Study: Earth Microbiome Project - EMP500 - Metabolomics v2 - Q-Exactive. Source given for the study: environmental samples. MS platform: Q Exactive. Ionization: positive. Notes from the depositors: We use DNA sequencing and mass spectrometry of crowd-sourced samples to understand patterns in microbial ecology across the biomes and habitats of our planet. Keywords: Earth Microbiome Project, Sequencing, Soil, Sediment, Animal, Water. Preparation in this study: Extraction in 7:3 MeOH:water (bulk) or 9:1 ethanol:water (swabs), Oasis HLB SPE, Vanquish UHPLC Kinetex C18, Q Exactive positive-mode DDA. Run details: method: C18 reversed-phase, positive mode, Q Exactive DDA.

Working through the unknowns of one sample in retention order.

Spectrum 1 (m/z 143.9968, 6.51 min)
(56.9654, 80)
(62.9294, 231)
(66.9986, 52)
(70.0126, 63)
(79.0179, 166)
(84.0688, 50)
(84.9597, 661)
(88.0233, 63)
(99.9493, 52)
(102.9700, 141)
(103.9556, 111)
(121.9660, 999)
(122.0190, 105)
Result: Likely inorganic or metal-containing ion. Confidence 0.80.

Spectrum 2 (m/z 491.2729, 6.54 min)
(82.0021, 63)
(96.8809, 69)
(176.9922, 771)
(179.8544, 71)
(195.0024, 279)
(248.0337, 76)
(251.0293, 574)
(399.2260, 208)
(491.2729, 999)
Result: Tentatively the lipid LPG O-16:1 (C22H45O8P, [M+Na]+). Confidence 0.70.
Assigned peaks: 491.2729 precursor; 399.2260 C19H37NaO5P+; 251.0293 C6H13NaO7P+; 195.0024 C3H9NaO6P+; 176.9922 C3H7NaO5P+

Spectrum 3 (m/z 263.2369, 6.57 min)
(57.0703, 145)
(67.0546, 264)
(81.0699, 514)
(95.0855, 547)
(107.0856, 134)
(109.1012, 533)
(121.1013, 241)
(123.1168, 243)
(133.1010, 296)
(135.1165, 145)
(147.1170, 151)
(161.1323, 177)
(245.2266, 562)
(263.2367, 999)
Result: The ion is C18H31O+. Class: Fatty Acyls. Confidence 1.00.
Assigned peaks: 263.2367 precursor; 245.2266 C18H29+; 161.1323 C12H17+; 147.1170 C11H15+; 135.1165 C10H15+; 133.1010 C10H13+; 123.1168 C9H15+; 121.1013 C9H13+; 109.1012 C8H13+; 107.0856 C8H11+; 95.0855 C7H11+; 81.0699 C6H9+; 67.0546 C5H7+; 57.0703 C4H9+

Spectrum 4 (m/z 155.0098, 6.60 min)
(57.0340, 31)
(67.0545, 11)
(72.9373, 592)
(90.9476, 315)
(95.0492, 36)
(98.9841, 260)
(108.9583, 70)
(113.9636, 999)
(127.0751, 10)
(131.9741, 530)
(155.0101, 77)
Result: The ion is C3H8O5P+. Much of the strong signal is not assigned to this ion.

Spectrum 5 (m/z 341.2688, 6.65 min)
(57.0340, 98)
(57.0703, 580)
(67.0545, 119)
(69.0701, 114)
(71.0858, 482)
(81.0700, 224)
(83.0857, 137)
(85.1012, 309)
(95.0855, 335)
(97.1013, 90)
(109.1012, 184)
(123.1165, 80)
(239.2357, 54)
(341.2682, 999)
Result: The ion is C20H37O4+. A better scan would help confirm this. Confidence 0.98.
Assigned peaks: 341.2682 precursor; 123.1165 C9H15+; 109.1012 C8H13+; 97.1013 C7H13+; 95.0855 C7H11+; 85.1012 C6H13+; 83.0857 C6H11+; 81.0700 C6H9+; 71.0858 C5H11+; 69.0701 C5H9+; 67.0545 C5H7+; 57.0703 C4H9+; 57.0340 C3H5O+

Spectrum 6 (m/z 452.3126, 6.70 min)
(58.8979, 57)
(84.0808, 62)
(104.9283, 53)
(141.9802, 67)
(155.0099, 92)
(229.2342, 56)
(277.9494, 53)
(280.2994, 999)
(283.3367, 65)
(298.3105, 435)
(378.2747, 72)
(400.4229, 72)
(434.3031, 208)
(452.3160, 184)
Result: Tentatively the lipid LPE O-17:1 (C22H46NO6P, [M+H]+). Confidence 0.62.
Assigned peaks: 452.3160 precursor; 434.3031 C22H45NO5P+; 298.3105 C19H40NO+; 283.3367 C20H43+; 280.2994 C19H38N+; 155.0099 C3H8O5P+; 84.0808 C5H10N+

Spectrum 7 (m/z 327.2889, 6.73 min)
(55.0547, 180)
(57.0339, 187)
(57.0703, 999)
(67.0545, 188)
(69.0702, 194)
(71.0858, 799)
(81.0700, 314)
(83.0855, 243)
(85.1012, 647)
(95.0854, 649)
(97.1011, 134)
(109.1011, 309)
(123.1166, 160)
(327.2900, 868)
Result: Tentatively the lipid MG 17:0 (C20H40O4, [M+H-H2O]+). Confidence 0.51.
Assigned peaks: 327.2900 precursor; 123.1166 C9H15+; 109.1011 C8H13+; 97.1011 C7H13+; 95.0854 C7H11+; 85.1012 C6H13+; 83.0855 C6H11+; 81.0700 C6H9+; 71.0858 C5H11+; 69.0702 C5H9+; 67.0545 C5H7+; 57.0703 C4H9+; 57.0339 C3H5O+; 55.0547 C4H7+

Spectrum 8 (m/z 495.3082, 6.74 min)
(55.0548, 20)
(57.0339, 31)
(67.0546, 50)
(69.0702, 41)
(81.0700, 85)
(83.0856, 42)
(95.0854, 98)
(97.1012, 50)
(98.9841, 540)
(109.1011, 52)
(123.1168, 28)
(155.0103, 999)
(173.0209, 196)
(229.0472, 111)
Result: Ion C24H48O8P+, likely [M+H]+ of C24H47O8P; structure open. Class: Glycerophospholipids. Confidence 0.99.
Assigned peaks: 229.0472 C6H14O7P+; 173.0209 C3H10O6P+; 155.0103 C3H8O5P+; 109.1011 C8H13+; 98.9841 H4O4P+; 97.1012 C7H13+; 95.0854 C7H11+; 83.0856 C6H11+; 81.0700 C6H9+; 69.0702 C5H9+; 67.0546 C5H7+

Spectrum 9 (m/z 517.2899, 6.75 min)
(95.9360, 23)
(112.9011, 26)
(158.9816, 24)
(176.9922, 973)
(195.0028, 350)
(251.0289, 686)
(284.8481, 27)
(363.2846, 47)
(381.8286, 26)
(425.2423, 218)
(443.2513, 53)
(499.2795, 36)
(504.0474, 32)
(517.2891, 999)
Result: Tentatively the lipid LPG O-18:2 (C24H47O8P, [M+Na]+). Confidence 0.66.
Assigned peaks: 517.2891 precursor; 425.2423 C21H39NaO5P+; 251.0289 C6H13NaO7P+; 195.0028 C3H9NaO6P+; 176.9922 C3H7NaO5P+

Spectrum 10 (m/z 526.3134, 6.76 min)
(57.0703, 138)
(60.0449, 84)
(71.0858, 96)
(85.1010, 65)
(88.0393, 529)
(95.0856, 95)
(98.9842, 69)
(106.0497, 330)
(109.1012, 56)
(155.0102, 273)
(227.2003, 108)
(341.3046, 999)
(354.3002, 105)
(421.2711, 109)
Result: Tentatively the lipid LPS 18:0 (C24H48NO9P, [M+H]+). A better scan would help confirm this. Confidence 0.59.
Assigned peaks: 421.2711 C21H42O6P+; 354.3002 C21H40NO3+; 341.3046 C21H41O3+; 227.2003 C14H27O2+; 155.0102 C3H8O5P+; 109.1012 C8H13+; 106.0497 C3H8NO3+; 98.9842 H4O4P+; 95.0856 C7H11+; 88.0393 C3H6NO2+; 85.1010 C6H13+; 71.0858 C5H11+; 60.0449 C2H6NO+; 57.0703 C4H9+

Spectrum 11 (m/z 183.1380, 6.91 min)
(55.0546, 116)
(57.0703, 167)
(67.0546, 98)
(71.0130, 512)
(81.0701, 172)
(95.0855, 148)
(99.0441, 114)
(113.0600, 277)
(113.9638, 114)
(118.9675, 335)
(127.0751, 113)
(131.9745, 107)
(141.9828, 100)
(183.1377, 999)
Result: Ion C11H19O2+, likely [M+H]+ of C11H18O2; structure open. Confidence 0.89.
Chance of each structure for C11H18O2 [M+H]+: 2-hexyl-2,3-dihydropyran-4-one, CCCCCCC1CC(=O)C=CO1, p=0.18; 4-hexyl-3-hydroxycyclopent-2-en-1-one, CCCCCCC1CC(=O)C=C1O, p=0.04; 3-methyl-2-pentyl-2,3-dihydropyran-4-one, CCCCCC1OC=CC(=O)C1C, p=0.04; 2-methyl-2-pentyl-3H-pyran-4-one, CCCCCC1(C)CC(=O)C=CO1, p=0.04; not listed, p=0.70
Assigned peaks: 183.1377 precursor; 127.0751 C7H11O2+; 113.0600 C6H9O2+; 99.0441 C5H7O2+; 95.0855 C7H11+; 81.0701 C6H9+; 71.0130 C3H3O2+; 67.0546 C5H7+; 57.0703 C4H9+; 55.0546 C4H7+

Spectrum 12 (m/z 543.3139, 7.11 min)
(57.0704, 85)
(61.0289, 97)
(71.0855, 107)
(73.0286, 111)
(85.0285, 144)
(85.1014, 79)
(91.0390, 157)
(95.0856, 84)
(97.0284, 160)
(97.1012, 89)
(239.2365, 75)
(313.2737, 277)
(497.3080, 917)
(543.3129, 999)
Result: Best ion formula, uncertain: C26H48NaO10+. Another ion of the same compound would help confirm this. Confidence 0.84.
Assigned peaks: 543.3129 precursor; 497.3080 C25H46NaO8+; 313.2737 C19H37O3+; 239.2365 C16H31O+; 97.1012 C7H13+; 97.0284 C5H5O2+; 95.0856 C7H11+; 91.0390 C3H7O3+; 85.1014 C6H13+; 85.0285 C4H5O2+; 73.0286 C3H5O2+; 71.0855 C5H11+; 61.0289 C2H5O2+; 57.0704 C4H9+

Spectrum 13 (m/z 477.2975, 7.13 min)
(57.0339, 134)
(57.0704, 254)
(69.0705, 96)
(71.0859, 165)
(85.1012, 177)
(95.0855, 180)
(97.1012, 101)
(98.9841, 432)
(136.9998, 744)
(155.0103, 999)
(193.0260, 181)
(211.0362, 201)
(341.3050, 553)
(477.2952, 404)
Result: Best ion formula, uncertain: C24H46O7P+. Another ion of the same compound would help confirm this. Confidence 0.82.
Assigned peaks: 477.2952 precursor; 341.3050 C21H41O3+; 211.0362 C6H12O6P+; 193.0260 C6H10O5P+; 155.0103 C3H8O5P+; 136.9998 C3H6O4P+; 98.9841 H4O4P+; 97.1012 C7H13+; 95.0855 C7H11+; 85.1012 C6H13+; 71.0859 C5H11+; 69.0705 C5H9+; 57.0704 C4H9+; 57.0339 C3H5O+

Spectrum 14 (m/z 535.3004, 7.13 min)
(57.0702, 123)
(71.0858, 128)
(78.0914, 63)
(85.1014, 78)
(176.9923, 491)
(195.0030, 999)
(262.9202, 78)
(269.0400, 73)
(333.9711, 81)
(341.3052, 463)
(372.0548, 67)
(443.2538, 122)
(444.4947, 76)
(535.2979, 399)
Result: Probably LPG 18:0, C24H49O9P, as [M+Na]+. Confidence 0.90.
Assigned peaks: 535.2979 precursor; 443.2538 C21H41NaO6P+; 341.3052 C21H41O3+; 269.0400 C6H15NaO8P+; 195.0030 C3H9NaO6P+; 176.9923 C3H7NaO5P+; 85.1014 C6H13+; 71.0858 C5H11+; 57.0702 C4H9+

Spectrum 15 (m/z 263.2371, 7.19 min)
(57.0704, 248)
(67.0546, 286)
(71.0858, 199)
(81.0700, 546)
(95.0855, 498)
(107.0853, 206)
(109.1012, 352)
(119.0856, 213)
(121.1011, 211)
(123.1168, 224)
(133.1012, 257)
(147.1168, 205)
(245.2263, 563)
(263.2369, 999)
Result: The ion is C18H31O+. Class: Fatty Acyls. Confidence 1.00.
Assigned peaks: 263.2369 precursor; 245.2263 C18H29+; 147.1168 C11H15+; 133.1012 C10H13+; 123.1168 C9H15+; 121.1011 C9H13+; 119.0856 C9H11+; 109.1012 C8H13+; 107.0853 C8H11+; 95.0855 C7H11+; 81.0700 C6H9+; 71.0858 C5H11+; 67.0546 C5H7+; 57.0704 C4H9+

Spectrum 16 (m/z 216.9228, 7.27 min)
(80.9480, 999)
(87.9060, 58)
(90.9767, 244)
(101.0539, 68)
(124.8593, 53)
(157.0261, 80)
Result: Likely salt cluster ion: C2H2O4ClNa4+. Confidence 0.97.

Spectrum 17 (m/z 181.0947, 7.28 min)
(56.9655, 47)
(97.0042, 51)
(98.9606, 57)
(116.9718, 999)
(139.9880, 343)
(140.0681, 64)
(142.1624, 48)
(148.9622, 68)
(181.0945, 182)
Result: Best ion formula, uncertain: C7H14N2NaO2+. Much of the strong signal is not assigned to this ion.

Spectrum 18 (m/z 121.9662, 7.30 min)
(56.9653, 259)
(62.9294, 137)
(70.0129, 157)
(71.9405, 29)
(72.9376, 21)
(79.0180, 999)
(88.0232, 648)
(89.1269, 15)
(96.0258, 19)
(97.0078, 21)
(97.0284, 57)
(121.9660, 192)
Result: Formula: undetermined. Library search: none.

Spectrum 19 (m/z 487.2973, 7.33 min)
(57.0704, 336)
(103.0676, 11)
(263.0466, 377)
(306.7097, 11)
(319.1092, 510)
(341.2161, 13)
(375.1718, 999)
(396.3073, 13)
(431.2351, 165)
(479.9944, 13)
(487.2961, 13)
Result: Tentatively CC(C)(C)c1cc2c(c(C(C)(C)C)c1)OP(=O)(O)Oc1c(cc(C(C)(C)C)cc1C(C)(C)C)C2 (C29H43O4P, [M+H]+). Class: Organic phosphoric acids and derivatives. Confidence 0.54.
Chance of each structure for C29H43O4P [M+H]+: CC(C)(C)c1cc2c(c(C(C)(C)C)c1)OP(=O)(O)Oc1c(cc(C(C)(C)C)cc1C(C)(C)C)C2, p=0.54; CC(C)(C)c1ccc2c(C(C)(C)C)c1Cc1c(C(C)(C)C)ccc(c1C(C)(C)C)OP(=O)(O)O2, p=0.04; COP1(=O)Oc2c(cc(C(C)(C)C)cc2C(C)(C)C)-c2cc(C(C)(C)C)cc(C(C)(C)C)c2O1, p=0.04; CC(C)(C)c1cc2c(c(C(C)(C)C)c1)Cc1c(cc(C(C)(C)C)cc1C(C)(C)C)OP(=O)(O)O2, p=0.04; not listed, p=0.34
Assigned peaks: 487.2961 precursor; 431.2351 C25H36O4P+; 375.1718 C21H28O4P+; 319.1092 C17H20O4P+; 263.0466 C13H12O4P+; 57.0704 C4H9+

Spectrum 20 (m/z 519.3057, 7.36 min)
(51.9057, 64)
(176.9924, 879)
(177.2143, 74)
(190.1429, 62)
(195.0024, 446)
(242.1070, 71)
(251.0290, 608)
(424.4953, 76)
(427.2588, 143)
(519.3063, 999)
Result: Tentatively the lipid LPG O-18:1 (C24H49O8P, [M+Na]+). Confidence 0.52.
Assigned peaks: 519.3063 precursor; 427.2588 C21H41NaO5P+; 251.0290 C6H13NaO7P+; 195.0024 C3H9NaO6P+; 176.9924 C3H7NaO5P+

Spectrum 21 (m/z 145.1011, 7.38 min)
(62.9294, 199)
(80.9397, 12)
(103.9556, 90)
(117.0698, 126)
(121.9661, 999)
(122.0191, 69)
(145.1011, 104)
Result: The ion is C11H13+. A better scan would help confirm this. Much of the strong signal is not assigned to this ion.

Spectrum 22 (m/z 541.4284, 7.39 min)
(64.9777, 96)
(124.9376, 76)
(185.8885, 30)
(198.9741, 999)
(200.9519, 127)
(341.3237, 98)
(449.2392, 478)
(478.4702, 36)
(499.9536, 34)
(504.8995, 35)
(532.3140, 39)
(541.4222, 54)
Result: Best ion formula, uncertain: C31H58NO6+. The selected precursor is its M+1 isotope peak.

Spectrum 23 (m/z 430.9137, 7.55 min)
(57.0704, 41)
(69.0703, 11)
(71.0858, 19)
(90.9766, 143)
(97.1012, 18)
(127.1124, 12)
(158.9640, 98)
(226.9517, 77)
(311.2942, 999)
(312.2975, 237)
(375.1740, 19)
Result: Likely salt cluster ion: C6H6O12Na7+. A better scan would help confirm this. Confidence 0.83.

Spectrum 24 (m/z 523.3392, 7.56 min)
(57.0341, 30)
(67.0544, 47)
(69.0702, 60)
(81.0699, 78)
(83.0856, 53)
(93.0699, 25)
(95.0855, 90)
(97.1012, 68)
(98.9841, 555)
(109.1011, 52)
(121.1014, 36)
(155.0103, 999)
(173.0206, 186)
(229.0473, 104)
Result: Best ion formula, uncertain: C26H52O8P+. Confidence 0.74.
Assigned peaks: 229.0473 C6H14O7P+; 173.0206 C3H10O6P+; 155.0103 C3H8O5P+; 109.1011 C8H13+; 98.9841 H4O4P+; 97.1012 C7H13+; 95.0855 C7H11+; 83.0856 C6H11+; 81.0699 C6H9+; 69.0702 C5H9+; 67.0544 C5H7+

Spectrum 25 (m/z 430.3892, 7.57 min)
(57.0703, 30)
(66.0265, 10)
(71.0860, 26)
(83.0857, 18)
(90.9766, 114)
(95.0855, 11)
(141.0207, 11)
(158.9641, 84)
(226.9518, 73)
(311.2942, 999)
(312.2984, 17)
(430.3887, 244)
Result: Tentatively bis(2-hydroxyethyl)-methyl-(2-octadecanoyloxyethyl)azanium, CCCCCCCCCCCCCCCCCC(=O)OCC[N+](C)(CCO)CCO or a related isomer (C25H52NO4, [M]+). Confidence 0.58.
Chance of each structure: bis(2-hydroxyethyl)-methyl-(2-octadecanoyloxyethyl)azanium, CCCCCCCCCCCCCCCCCC(=O)OCC[N+](C)(CCO)CCO as [M]+, p=0.58; 2-(2-prop-2-enoxyethoxy)ethyl octadecanoate, C=CCOCCOCCOC(=O)CCCCCCCCCCCCCCCCC as [M+NH4]+, p=0.04; 2-[2-[2-(methylamino)ethoxy]ethoxy]ethyl octadecanoate, CCCCCCCCCCCCCCCCCC(=O)OCCOCCOCCNC as [M+H]+, p=0.03; not listed, p=0.35
Assigned peaks: 430.3887 precursor; 311.2942 C20H39O2+

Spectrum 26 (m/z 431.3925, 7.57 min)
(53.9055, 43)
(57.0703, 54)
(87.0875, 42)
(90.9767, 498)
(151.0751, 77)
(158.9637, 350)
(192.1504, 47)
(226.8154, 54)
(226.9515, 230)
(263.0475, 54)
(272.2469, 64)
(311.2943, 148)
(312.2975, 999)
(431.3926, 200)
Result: The ion is C25H52NO4+. The selected precursor is its M+1 isotope peak.

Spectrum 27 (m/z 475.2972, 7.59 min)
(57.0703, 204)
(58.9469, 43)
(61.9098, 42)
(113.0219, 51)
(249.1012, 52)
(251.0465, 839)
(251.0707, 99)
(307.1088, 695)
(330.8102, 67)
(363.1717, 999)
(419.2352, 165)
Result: Tentatively bis(2,4-ditert-butylphenyl) hydrogen phosphate, CC(C)(C)c1ccc(OP(=O)(O)Oc2ccc(C(C)(C)C)cc2C(C)(C)C)c(C(C)(C)C)c1 (C28H43O4P, [M+H]+). Confidence 0.58.
Chance of each structure for C28H43O4P [M+H]+: bis(2,4-ditert-butylphenyl) hydrogen phosphate, CC(C)(C)c1ccc(OP(=O)(O)Oc2ccc(C(C)(C)C)cc2C(C)(C)C)c(C(C)(C)C)c1, p=0.58; not listed, p=0.42
Assigned peaks: 419.2352 C24H36O4P+; 363.1717 C20H28O4P+; 307.1088 C16H20O4P+; 251.0465 C12H12O4P+; 57.0703 C4H9+

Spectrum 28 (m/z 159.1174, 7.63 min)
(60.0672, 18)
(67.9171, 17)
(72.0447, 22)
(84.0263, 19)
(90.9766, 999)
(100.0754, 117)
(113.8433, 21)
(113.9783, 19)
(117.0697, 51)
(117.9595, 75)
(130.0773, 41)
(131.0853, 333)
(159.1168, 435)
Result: Best ion formula, uncertain: C12H15+. A better scan would help confirm this. Much of the strong signal is not assigned to this ion.

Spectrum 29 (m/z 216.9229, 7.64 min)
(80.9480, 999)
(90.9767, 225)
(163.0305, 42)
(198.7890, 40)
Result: Likely inorganic or metal-containing ion. Confidence 0.65.
